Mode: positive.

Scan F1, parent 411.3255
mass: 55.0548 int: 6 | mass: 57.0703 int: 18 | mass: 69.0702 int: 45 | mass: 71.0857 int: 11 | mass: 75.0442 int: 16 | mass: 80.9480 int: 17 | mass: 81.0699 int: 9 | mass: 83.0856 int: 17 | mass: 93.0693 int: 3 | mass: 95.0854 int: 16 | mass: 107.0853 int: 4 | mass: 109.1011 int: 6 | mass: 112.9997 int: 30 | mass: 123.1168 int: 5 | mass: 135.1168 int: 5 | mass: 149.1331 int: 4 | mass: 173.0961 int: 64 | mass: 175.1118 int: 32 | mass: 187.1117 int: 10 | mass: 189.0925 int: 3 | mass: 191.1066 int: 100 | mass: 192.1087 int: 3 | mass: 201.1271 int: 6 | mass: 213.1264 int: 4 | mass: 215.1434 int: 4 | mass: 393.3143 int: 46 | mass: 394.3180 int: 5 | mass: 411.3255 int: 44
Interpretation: Ion formula C28H43O2+; adduct and structure open. This scan alone may not settle the call. Estimated probability 0.97. tR 5.7 min.
Annotated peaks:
55.0548 = C4H7+
57.0703 = C4H9+
69.0702 = C5H9+
71.0857 = C5H11+
75.0442 = C3H7O2+
81.0699 = C6H9+
83.0856 = C6H11+
95.0854 = C7H11+
109.1011 = C8H13+
123.1168 = C9H15+
135.1168 = C10H15+
149.1331 = C11H17+
173.0961 = C12H13O+
175.1118 = C12H15O+
187.1117 = C13H15O+
191.1066 = C12H15O2+
201.1271 = C14H17O+
213.1264 = C15H17O+ loss of C13H26O
393.3143 = C28H41O+ loss of H2O
411.3255 = C28H43O2+ precursor

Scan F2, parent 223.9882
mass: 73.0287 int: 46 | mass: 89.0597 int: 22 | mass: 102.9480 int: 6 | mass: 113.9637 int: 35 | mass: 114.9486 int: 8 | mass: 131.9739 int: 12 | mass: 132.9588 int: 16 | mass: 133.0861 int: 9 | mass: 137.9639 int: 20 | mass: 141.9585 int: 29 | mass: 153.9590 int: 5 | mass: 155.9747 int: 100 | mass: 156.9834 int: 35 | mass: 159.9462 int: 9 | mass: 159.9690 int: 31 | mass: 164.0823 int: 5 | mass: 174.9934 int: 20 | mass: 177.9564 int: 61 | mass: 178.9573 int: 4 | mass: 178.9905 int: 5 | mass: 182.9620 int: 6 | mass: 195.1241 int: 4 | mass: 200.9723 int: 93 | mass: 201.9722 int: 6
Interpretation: Reads as inorganic or metal-containing ion. Estimated probability 0.80. tR 5.8 min.

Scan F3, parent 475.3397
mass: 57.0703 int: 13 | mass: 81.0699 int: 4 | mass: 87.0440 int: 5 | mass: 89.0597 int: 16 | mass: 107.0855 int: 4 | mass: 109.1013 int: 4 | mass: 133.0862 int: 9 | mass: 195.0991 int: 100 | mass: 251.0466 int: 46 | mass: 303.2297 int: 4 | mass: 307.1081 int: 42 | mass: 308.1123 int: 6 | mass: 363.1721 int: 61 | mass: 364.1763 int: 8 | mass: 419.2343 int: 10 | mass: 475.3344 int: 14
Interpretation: Low-mass fragments fit 133.0862 C6H13O3+, 89.0597 C4H9O2+, 87.0440 C4H7O2+, 57.0703 C4H9+. tR 5.7 min.

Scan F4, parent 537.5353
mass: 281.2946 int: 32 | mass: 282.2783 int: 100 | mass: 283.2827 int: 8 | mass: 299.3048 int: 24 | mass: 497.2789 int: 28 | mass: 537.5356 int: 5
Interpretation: Tentatively N-[2-(hexadecanoylamino)ethyl]hexadecanamide, CCCCCCCCCCCCCCCC(=O)NCCNC(=O)CCCCCCCCCCCCCCC or a related isomer (C34H68N2O2, [M+H]+). Class: Fatty Acyls. Estimated probability 0.67. tR 5.7 min.
Candidates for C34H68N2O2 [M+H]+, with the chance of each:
N-[2-(hexadecanoylamino)ethyl]hexadecanamide, CCCCCCCCCCCCCCCC(=O)NCCNC(=O)CCCCCCCCCCCCCCC (67%)
something else (33%)
Annotated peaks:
281.2946 = C18H37N2+
282.2783 = C18H36NO+
299.3048 = C18H39N2O+
537.5356 = C34H69N2O2+ precursor

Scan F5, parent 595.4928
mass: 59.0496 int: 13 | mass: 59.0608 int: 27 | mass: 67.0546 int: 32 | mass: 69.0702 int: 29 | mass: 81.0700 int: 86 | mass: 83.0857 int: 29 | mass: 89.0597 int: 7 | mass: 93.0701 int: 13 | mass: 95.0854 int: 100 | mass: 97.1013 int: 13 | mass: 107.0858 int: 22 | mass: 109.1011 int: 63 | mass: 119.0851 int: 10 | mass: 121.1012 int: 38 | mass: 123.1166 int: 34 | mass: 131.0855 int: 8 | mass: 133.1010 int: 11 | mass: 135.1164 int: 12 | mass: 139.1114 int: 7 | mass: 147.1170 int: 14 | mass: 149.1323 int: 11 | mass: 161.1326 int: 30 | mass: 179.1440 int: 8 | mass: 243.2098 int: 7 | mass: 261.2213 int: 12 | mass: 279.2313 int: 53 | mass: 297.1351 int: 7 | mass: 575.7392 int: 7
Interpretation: Tentative composition C36H67O6+. tR 5.7 min.
Annotated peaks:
59.0496 = C3H7O+
67.0546 = C5H7+
69.0702 = C5H9+
81.0700 = C6H9+
83.0857 = C6H11+
93.0701 = C7H9+
95.0854 = C7H11+
97.1013 = C7H13+
107.0858 = C8H11+
109.1011 = C8H13+
119.0851 = C9H11+
121.1012 = C9H13+
123.1166 = C9H15+
131.0855 = C10H11+
133.1010 = C10H13+
135.1164 = C10H15+
139.1114 = C9H15O+
147.1170 = C11H15+
149.1323 = C11H17+
161.1326 = C12H17+
179.1440 = C12H19O+
243.2098 = C18H27+
261.2213 = C18H29O+
279.2313 = C18H31O2+

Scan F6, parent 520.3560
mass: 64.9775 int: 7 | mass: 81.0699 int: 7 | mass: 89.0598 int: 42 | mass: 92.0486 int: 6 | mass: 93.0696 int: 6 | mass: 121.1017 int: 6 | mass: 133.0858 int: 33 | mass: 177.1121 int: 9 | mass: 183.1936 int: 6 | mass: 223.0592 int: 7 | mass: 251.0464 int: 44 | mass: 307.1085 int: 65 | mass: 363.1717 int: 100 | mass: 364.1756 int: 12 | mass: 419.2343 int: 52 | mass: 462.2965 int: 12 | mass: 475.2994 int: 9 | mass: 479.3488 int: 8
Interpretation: Tentatively bis(2,4-ditert-butylphenyl) ethyl phosphate, CCOP(=O)(Oc1ccc(C(C)(C)C)cc1C(C)(C)C)Oc1ccc(C(C)(C)C)cc1C(C)(C)C (C30H47O4P, [M+NH4]+). Estimated probability 0.61. tR 5.7 min.
Candidates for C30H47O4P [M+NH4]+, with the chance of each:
bis(2,4-ditert-butylphenyl) ethyl phosphate, CCOP(=O)(Oc1ccc(C(C)(C)C)cc1C(C)(C)C)Oc1ccc(C(C)(C)C)cc1C(C)(C)C (61%)
something else (39%)
Annotated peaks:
81.0699 = C6H9+
93.0696 = C7H9+
121.1017 = C9H13+
251.0464 = C12H12O4P+
307.1085 = C16H20O4P+
363.1717 = C20H28O4P+ loss of C10H23N
419.2343 = C24H36O4P+ loss of C6H15N
475.2994 = C28H44O4P+ loss of C2H7N

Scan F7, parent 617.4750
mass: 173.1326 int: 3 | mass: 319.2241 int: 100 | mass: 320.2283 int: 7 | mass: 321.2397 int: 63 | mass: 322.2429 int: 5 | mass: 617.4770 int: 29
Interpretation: Likely formula C36H66O6 ([M+Na]+, ion C36H66NaO6+). Estimated probability 0.77. tR 5.7 min.
Annotated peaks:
319.2241 = C18H32NaO3+
321.2397 = C18H34NaO3+
617.4770 = C36H66NaO6+ precursor

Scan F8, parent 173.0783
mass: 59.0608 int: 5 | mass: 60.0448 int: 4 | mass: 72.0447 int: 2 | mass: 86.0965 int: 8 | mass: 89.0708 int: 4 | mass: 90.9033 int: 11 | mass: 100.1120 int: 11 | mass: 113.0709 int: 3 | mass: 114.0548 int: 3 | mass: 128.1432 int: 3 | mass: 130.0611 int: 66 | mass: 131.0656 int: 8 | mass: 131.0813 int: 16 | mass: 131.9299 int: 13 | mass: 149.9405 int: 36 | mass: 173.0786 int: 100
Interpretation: Low-mass fragments fit 131.0813 C5H11N2O2+. tR 5.8 min.

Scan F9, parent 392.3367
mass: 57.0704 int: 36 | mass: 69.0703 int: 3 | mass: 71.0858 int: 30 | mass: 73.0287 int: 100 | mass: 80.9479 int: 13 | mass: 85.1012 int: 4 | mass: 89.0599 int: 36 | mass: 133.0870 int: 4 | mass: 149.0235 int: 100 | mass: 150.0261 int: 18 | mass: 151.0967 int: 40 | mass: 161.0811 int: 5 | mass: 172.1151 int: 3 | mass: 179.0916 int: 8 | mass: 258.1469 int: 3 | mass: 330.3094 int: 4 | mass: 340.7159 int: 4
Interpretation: Likely formula C21H42O5 ([M+NH4]+, ion C21H46NO5+). Estimated probability 0.78. tR 5.8 min.
Candidates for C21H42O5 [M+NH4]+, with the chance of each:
CCCCCCCCCCCCCCOCCOCCOCCOC=O (in silico) (19%)
something else (81%)
Annotated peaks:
57.0704 = C4H9+
71.0858 = C5H11+
73.0287 = C3H5O2+
151.0967 = C6H15O4+
161.0811 = C7H13O4+
179.0916 = C7H15O5+

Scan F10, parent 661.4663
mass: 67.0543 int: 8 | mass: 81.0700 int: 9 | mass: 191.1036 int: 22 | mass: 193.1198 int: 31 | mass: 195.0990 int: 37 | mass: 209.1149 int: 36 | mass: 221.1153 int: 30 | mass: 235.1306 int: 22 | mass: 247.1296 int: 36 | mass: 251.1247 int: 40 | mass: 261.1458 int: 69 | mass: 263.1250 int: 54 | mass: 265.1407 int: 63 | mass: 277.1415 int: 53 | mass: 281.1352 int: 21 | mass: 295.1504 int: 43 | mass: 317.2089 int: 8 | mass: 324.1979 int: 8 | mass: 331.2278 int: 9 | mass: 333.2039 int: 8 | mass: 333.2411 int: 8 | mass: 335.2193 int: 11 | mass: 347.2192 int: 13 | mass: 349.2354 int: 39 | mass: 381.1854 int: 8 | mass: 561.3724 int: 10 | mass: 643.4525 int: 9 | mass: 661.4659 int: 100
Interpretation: Tentative composition C37H66NaO8+. Another ion of the same compound would help confirm this. Estimated probability 0.62. tR 5.7 min.
Annotated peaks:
67.0543 = C5H7+
81.0700 = C6H9+
191.1036 = C10H16NaO2+
193.1198 = C10H18NaO2+
195.0990 = C9H16NaO3+
209.1149 = C10H18NaO3+
221.1153 = C11H18NaO3+
235.1306 = C12H20NaO3+
247.1296 = C13H20NaO3+
251.1247 = C12H20NaO4+
261.1458 = C14H22NaO3+
263.1250 = C13H20NaO4+
265.1407 = C13H22NaO4+
277.1415 = C14H22NaO4+
281.1352 = C13H22NaO5+
295.1504 = C14H24NaO5+
317.2089 = C18H30NaO3+
331.2278 = C21H31O3+
333.2039 = C18H30NaO4+
335.2193 = C18H32NaO4+
347.2192 = C19H32NaO4+
643.4525 = C37H64NaO7+ loss of H2O
661.4659 = C37H66NaO8+ precursor

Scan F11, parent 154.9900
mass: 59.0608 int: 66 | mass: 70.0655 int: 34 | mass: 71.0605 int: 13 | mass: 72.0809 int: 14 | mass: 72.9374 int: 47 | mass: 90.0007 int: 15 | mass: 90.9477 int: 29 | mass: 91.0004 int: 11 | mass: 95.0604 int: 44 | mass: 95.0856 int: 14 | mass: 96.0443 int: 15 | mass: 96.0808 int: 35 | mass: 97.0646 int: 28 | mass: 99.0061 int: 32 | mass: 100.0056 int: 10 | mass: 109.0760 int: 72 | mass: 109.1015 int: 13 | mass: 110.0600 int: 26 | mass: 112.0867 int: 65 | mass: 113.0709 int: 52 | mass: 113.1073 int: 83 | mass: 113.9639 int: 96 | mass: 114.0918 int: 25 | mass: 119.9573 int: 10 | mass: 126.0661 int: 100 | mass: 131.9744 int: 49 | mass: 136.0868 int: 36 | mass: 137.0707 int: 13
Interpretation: Probably not a sample metabolite as such: iron adduct ion, FeC4H7N2O+. Estimated probability 0.93. tR 5.8 min.

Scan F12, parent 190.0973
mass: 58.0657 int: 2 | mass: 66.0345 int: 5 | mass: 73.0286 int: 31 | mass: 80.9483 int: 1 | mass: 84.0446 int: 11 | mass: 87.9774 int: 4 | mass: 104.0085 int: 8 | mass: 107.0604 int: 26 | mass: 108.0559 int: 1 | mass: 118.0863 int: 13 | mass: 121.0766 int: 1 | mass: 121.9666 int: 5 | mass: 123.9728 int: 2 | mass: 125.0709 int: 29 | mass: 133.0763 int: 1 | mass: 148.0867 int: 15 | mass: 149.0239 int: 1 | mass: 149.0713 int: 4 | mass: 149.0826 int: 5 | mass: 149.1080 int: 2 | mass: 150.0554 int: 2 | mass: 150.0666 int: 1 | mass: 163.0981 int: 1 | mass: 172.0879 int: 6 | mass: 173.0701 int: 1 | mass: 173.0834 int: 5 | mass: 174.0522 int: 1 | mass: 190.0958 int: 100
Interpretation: Precursor loses H2O to 172.0879, C2H2O to 148.0867. Low-mass fragments fit 148.0867 C8H10N3+, 107.0604 C6H7N2+, 84.0446 C4H6NO+, 66.0345 C4H4N+, 58.0657 C3H8N+. tR 5.8 min.

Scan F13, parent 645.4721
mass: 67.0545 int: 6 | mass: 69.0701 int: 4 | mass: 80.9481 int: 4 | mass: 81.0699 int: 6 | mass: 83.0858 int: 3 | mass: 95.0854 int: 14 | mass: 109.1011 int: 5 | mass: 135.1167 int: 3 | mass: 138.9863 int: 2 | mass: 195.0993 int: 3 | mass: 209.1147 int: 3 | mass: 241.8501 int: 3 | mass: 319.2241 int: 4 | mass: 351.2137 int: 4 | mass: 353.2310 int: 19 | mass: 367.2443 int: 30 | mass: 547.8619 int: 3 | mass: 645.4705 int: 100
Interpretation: Low-mass fragments fit 135.1167 C10H15+, 109.1011 C8H13+, 95.0854 C7H11+, 83.0858 C6H11+, 81.0699 C6H9+, 69.0701 C5H9+, 67.0545 C5H7+. tR 5.7 min.

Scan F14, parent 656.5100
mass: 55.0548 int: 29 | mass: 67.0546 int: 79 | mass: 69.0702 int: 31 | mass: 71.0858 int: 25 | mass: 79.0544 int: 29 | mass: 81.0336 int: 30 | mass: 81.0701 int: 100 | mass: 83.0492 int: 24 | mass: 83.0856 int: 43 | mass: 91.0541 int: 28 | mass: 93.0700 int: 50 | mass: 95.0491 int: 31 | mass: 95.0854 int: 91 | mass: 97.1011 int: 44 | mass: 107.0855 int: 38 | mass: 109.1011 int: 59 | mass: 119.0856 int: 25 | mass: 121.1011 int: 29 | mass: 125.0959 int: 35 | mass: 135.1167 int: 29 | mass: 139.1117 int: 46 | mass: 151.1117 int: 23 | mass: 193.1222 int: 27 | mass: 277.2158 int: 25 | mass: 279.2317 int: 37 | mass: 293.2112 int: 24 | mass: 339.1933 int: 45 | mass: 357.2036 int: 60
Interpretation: Likely formula C37H66O8 ([M+NH4]+, ion C37H70NO8+). Estimated probability 0.75. tR 5.7 min.
Annotated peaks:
55.0548 = C4H7+
67.0546 = C5H7+
69.0702 = C5H9+
71.0858 = C5H11+
79.0544 = C6H7+
81.0336 = C5H5O+
81.0701 = C6H9+
83.0492 = C5H7O+
83.0856 = C6H11+
91.0541 = C7H7+
93.0700 = C7H9+
95.0491 = C6H7O+
95.0854 = C7H11+
97.1011 = C7H13+
107.0855 = C8H11+
109.1011 = C8H13+
119.0856 = C9H11+
121.1011 = C9H13+
125.0959 = C8H13O+
135.1167 = C10H15+
139.1117 = C9H15O+
151.1117 = C10H15O+
193.1222 = C12H17O2+
277.2158 = C18H29O2+
279.2317 = C18H31O2+
293.2112 = C18H29O3+

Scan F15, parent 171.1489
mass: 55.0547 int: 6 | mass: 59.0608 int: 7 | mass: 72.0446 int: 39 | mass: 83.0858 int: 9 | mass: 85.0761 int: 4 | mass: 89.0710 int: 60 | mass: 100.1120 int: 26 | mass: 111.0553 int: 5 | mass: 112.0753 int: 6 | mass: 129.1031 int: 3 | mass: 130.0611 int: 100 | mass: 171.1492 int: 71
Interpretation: Likely formula C9H18N2O ([M+H]+, ion C9H19N2O+). Estimated probability 0.91. tR 5.7 min.
Candidates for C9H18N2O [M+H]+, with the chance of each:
3-amino-N-cyclohexylpropanamide, NCCC(=O)NC1CCCCC1 (21%)
3-amino-N-(1-methylcyclopentyl)propanamide, CC1(NC(=O)CCN)CCCC1 (5%)
2-amino-N-cyclohexylpropanamide, CC(N)C(=O)NC1CCCCC1 (3%)
3-Cyclohexyl-1,1-dimethylurea, CN(C)C(=O)NC1CCCCC1 (3%)
something else (68%)
Annotated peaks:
55.0547 = C4H7+ loss of C5H12N2O
59.0608 = C2H7N2+ loss of C7H12O
72.0446 = C3H6NO+ loss of C6H13N
83.0858 = C6H11+ loss of C3H8N2O
85.0761 = C4H9N2+ loss of C5H10O
89.0710 = C3H9N2O+ loss of C6H10
100.1120 = C6H14N+ loss of C3H5NO
112.0753 = C6H10NO+ loss of C3H9N
171.1492 = C9H19N2O+ precursor

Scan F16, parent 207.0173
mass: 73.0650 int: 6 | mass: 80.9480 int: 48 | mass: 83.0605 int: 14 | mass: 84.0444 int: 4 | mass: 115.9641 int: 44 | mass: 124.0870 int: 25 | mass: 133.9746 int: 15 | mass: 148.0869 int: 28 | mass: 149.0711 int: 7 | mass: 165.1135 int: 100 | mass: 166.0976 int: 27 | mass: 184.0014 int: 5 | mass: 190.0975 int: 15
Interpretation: Low-mass fragments fit 83.0605 C4H7N2+. tR 5.8 min.

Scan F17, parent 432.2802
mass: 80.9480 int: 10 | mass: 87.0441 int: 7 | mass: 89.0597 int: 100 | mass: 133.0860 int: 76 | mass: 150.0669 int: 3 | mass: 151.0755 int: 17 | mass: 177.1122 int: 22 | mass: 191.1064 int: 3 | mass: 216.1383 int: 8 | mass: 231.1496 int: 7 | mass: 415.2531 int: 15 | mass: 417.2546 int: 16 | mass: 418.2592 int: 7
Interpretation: Likely Nonaethylene glycol, OCCOCCOCCOCCOCCOCCOCCOCCOCCO (C18H38O10, [M+NH4]+). Class: Organooxygen compounds. Estimated probability 0.84. tR 5.8 min.
Candidates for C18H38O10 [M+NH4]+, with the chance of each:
Nonaethylene glycol, OCCOCCOCCOCCOCCOCCOCCOCCOCCO (84%)
something else (16%)
Annotated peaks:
87.0441 = C4H7O2+
89.0597 = C4H9O2+ (*CCOCCO)
133.0860 = C6H13O3+ (*CCOCCOCCO)
151.0755 = C9H11O2+
177.1122 = C8H17O4+ (*CCOCCOCCOCCO)
216.1383 = C14H18NO+
415.2531 = C18H39O10+ loss of NH3

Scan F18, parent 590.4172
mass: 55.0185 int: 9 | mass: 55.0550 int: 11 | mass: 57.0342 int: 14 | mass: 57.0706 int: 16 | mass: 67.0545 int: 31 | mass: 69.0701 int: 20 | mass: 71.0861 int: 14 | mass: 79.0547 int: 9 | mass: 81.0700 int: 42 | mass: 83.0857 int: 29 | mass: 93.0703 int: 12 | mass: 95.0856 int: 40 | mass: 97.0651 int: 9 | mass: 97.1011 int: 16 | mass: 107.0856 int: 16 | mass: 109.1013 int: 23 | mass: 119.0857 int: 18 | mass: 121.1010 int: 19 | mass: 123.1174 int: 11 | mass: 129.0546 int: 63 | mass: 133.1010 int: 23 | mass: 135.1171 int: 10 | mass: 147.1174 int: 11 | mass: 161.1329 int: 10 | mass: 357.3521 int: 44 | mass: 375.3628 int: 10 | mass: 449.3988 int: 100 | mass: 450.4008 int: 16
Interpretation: Tentative composition C31H61NO7P+. Class: Glycerophospholipids. Estimated probability 0.90. tR 5.7 min.
Annotated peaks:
55.0185 = C3H3O+
55.0550 = C4H7+
57.0342 = C3H5O+
57.0706 = C4H9+
67.0545 = C5H7+
69.0701 = C5H9+
71.0861 = C5H11+
79.0547 = C6H7+
81.0700 = C6H9+
83.0857 = C6H11+
93.0703 = C7H9+
95.0856 = C7H11+
97.0651 = C6H9O+
97.1011 = C7H13+
107.0856 = C8H11+
109.1013 = C8H13+
119.0857 = C9H11+
121.1010 = C9H13+
123.1174 = C9H15+
129.0546 = C6H9O3+
133.1010 = C10H13+
135.1171 = C10H15+
147.1174 = C11H15+
161.1329 = C12H17+
357.3521 = C26H45+
375.3628 = C26H47O+
449.3988 = C29H53O3+ loss of C2H8NO4P

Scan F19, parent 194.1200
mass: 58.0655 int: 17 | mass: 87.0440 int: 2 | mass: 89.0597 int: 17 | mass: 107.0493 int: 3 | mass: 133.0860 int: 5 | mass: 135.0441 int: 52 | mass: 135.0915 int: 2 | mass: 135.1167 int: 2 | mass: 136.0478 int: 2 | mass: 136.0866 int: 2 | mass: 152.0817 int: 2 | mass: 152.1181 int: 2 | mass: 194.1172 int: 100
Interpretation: Likely formula C11H15NO2 ([M+H]+, ion C11H16NO2+). Estimated probability 0.89. tR 5.7 min.
Annotated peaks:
58.0655 = C3H8N+ loss of C8H8O2
87.0440 = C4H7O2+ loss of C7H9N
107.0493 = C7H7O+ loss of C4H9NO
135.0441 = C8H7O2+ loss of C3H9N
194.1172 = C11H16NO2+ precursor

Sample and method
Source given for the study: environmental samples
Mass spectrometer: Q Exactive
Preparation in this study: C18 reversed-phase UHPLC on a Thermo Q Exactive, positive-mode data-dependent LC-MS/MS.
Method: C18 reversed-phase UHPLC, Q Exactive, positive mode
Data set: EMP 500 Metabolomics
Repository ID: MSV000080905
